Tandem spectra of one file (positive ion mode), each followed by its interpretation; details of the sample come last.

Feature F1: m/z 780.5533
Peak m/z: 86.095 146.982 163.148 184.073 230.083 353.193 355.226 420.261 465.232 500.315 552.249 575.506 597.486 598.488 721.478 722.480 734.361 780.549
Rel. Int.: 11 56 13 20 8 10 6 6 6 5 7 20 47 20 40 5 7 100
annotation: - [C2H5NaO4P+] [C12H19+] - - - - - - [C26H47NO6P+] - [C37H67O4+] - - [C39H71NaO8P+ (loss of C3H9N)] - - [precursor]
Interpretation: Tentatively the lipid PC 34:2 (C42H80NO8P, [M+Na]+). RT = 1087 s

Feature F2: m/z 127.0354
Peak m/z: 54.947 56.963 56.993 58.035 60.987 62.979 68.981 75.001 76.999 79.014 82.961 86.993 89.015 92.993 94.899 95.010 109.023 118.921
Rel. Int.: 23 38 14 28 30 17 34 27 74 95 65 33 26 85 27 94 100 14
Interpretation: Probably not a sample metabolite as such: magnesium adduct ion, MgC3H7N2O2+. RT = 1088 s

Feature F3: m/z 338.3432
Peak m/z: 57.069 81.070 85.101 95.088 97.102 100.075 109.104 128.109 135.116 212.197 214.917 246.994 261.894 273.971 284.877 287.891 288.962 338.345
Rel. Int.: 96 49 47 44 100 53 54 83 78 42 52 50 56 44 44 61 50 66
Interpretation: No formula scored well. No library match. RT = 1089 s

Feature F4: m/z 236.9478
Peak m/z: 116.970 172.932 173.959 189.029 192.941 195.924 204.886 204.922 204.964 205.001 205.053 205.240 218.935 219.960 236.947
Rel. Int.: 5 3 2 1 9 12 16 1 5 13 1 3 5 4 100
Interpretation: Reads as inorganic or metal-containing ion. RT = 1091 s

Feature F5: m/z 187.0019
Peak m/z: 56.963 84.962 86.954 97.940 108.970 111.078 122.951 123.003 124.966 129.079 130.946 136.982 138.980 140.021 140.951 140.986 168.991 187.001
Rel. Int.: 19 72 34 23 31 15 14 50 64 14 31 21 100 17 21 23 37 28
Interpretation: Reads as inorganic or metal-containing ion. RT = 1091 s

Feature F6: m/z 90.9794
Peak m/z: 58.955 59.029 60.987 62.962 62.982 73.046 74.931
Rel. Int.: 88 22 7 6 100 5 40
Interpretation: Reads as inorganic or metal-containing ion. RT = 1092 s

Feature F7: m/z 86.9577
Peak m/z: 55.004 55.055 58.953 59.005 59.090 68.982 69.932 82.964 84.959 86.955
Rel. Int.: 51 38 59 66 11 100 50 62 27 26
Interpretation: Reads as inorganic or metal-containing ion. RT = 1094 s

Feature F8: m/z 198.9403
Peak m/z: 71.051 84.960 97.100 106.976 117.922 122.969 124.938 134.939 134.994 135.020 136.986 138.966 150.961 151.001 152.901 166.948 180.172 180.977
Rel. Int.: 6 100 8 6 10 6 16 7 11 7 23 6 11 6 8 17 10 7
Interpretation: Reads as inorganic or metal-containing ion. RT = 1095 s

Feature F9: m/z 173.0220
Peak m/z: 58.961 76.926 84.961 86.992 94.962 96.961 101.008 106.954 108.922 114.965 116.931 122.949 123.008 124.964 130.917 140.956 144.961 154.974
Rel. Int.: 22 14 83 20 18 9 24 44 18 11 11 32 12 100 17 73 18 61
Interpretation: Ion formula probably C3H10O6P+. Much of the strong signal is not assigned to this ion. RT = 1096 s

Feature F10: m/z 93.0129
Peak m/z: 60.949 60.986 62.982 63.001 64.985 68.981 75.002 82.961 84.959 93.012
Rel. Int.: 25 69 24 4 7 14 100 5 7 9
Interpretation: Losses from the precursor: H2O to 75.002, CH4O to 60.986. No formula scored well. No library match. RT = 1099 s

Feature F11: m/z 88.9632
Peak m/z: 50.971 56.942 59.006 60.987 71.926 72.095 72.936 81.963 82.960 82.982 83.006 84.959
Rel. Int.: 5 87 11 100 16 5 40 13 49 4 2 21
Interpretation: Reads as inorganic or metal-containing ion. RT = 1099 s

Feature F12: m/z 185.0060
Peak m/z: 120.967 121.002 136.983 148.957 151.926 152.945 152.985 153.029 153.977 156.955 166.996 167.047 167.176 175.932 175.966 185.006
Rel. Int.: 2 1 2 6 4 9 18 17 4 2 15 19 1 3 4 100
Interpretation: Reads as inorganic or metal-containing ion. This scan alone may not settle the call. RT = 1100 s

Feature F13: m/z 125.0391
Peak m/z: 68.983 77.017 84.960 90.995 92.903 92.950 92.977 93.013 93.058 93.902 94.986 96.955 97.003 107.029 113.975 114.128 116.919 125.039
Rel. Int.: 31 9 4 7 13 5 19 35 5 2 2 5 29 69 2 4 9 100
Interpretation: Probably not a sample metabolite as such: aluminium adduct ion, AlC2H10O4+. RT = 1101 s

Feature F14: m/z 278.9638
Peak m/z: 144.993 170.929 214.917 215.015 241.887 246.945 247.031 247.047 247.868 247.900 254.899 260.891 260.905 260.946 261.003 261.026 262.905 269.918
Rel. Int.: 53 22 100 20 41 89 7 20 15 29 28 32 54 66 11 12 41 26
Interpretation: Reads as inorganic or metal-containing ion. RT = 1103 s

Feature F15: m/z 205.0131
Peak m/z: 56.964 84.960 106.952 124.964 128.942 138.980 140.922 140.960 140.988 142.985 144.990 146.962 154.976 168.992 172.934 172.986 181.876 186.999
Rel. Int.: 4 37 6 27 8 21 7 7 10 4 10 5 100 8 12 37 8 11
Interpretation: Reads as inorganic or metal-containing ion. RT = 1104 s

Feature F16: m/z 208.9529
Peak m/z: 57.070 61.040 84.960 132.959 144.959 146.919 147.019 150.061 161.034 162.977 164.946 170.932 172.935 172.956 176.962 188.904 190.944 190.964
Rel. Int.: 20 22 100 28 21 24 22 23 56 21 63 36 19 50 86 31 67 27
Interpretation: No formula scored well. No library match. RT = 1105 s

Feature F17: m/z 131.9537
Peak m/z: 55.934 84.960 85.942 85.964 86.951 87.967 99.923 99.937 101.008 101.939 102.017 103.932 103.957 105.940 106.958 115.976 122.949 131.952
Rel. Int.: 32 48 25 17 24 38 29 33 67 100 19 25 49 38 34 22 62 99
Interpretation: Reads as inorganic or metal-containing ion. This scan alone may not settle the call. RT = 1105 s

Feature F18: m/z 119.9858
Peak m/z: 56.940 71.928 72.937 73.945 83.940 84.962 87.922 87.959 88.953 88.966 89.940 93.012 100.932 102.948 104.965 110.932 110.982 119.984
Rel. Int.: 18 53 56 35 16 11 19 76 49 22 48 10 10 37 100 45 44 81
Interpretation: Reads as inorganic or metal-containing ion. RT = 1106 s

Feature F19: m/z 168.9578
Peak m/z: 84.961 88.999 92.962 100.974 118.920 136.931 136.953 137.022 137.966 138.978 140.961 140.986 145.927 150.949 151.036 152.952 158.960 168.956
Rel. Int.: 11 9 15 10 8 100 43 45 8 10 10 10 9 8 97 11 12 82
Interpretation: Reads as inorganic or metal-containing ion. This scan alone may not settle the call. RT = 1107 s

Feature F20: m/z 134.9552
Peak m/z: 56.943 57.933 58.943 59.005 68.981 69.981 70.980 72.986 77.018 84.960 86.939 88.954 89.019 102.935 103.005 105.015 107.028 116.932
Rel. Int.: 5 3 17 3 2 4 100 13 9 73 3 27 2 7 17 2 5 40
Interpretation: Reads as inorganic or metal-containing ion. RT = 1108 s

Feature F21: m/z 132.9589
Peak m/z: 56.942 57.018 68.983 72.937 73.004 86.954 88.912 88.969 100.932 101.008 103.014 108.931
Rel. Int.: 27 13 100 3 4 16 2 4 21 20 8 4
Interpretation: Reads as inorganic or metal-containing ion. RT = 1108 s

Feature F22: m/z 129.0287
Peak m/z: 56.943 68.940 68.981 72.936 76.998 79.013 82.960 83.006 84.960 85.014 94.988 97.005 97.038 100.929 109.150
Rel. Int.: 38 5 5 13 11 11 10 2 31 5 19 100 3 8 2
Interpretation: Reads as inorganic or metal-containing ion. This scan alone may not settle the call. RT = 1109 s

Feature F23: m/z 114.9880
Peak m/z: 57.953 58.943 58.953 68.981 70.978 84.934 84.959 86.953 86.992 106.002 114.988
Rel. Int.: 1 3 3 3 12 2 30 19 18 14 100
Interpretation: Reads as inorganic or metal-containing ion. RT = 1109 s

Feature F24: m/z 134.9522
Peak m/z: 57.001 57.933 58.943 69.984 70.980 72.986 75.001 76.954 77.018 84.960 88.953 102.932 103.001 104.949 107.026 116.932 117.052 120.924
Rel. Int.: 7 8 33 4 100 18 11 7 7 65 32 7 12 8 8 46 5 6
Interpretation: Reads as inorganic or metal-containing ion. RT = 1110 s

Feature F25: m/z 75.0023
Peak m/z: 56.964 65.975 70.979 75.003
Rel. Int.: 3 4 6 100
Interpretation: Reads as inorganic or metal-containing ion. This scan alone may not settle the call. RT = 1111 s

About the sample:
Species: Mus musculus
Acquired on: 6545 Q-TOF LC/MS
Study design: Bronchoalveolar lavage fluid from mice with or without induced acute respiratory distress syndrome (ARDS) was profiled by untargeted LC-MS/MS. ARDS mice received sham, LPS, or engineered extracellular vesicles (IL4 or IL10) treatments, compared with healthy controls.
Run details: extract: chloroform-methanol-water (1:3:1); treatment: ARDS, sham treatment; latitude and longitude as deposited: 40.00 N, 83.02 W; material: bronchoalveolar lavage fluid; health: ARDS
Study: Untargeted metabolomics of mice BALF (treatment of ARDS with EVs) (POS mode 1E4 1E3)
Tags: BALF, Mouse, ARDS, lung inflammation, Extracellular vesicles
